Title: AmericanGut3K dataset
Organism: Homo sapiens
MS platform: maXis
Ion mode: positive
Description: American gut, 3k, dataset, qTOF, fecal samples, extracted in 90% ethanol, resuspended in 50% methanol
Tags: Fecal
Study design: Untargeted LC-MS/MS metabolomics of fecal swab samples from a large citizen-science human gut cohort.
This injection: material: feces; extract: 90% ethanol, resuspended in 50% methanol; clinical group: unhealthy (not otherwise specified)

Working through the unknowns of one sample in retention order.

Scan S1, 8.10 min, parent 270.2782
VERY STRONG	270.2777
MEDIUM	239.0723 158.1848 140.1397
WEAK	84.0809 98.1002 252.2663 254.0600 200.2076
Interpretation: Tentative composition C17H36NO+.

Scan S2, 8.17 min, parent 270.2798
VERY STRONG	270.2783 [precursor]
WEAK	83.0860 [C6H11+] 97.0987 140.1436 [C9H18N+] 221.0163 254.2474 [C16H32NO+ (loss of CH4)] 84.0816 [C5H10N+] 252.2690 [C17H34N+ (loss of H2O)] 253.2029 84.9911 213.1085 268.1812
Interpretation: Likely formula C17H35NO ([M+H]+, ion C17H36NO+). (p = 0.76).
Possible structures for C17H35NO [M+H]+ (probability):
11% N-heptadecylidenehydroxylamine, CCCCCCCCCCCCCCCCC=NO
5% 1-aminoheptadec-3-en-2-ol, CCCCCCCCCCCCCC=CC(O)CN
84% other

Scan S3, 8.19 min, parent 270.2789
VERY STRONG	270.2793 [precursor]
WEAK	84.0806 [C5H10N+] 83.0853 [C6H11+] 79.0525 190.1204
Interpretation: Likely formula C17H35NO ([M+H]+, ion C17H36NO+). (p = 0.80).
Possible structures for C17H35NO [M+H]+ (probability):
5% 13-pyrrolidin-1-yltridecan-1-ol, OCCCCCCCCCCCCCN1CCCC1
3% CCCCCCCCCCC1CC(O)CC(C)N1C (in silico)
92% other
